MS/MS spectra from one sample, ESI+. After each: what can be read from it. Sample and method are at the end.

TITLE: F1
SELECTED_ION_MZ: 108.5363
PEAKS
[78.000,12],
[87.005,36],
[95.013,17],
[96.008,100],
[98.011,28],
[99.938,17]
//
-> Not annotated. It comes off at 6.9 min.

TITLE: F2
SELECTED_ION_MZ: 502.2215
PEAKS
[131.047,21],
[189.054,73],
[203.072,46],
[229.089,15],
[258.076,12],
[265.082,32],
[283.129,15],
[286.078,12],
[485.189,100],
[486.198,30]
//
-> Tentative composition C30H32NO6+. Another ion of the same compound would help confirm this. It comes off at 7.5 min.

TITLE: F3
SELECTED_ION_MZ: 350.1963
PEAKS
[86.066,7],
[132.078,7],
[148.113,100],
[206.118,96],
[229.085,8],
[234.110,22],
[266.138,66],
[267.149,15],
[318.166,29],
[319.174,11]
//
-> Tentative composition C19H28NO5+. A better scan would help confirm this. It comes off at 6.9 min.
Peaks: m/z 206.118 C12H16NO2+; m/z 266.138 C14H20NO4+; m/z 318.166 C18H24NO4+

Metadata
Sample origin: Citrus sinensis
Mass spectrometer: maXis 4G
Study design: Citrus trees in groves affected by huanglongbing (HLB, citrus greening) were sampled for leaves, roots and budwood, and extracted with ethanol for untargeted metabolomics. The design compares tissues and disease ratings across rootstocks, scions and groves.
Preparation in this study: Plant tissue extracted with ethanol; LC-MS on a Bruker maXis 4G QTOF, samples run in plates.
Material: Roots
Health: Non-Survivor
Strain: Ruby Red
Genotype: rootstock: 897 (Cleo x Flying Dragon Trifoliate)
Hlb disease rating: 1
Dataset: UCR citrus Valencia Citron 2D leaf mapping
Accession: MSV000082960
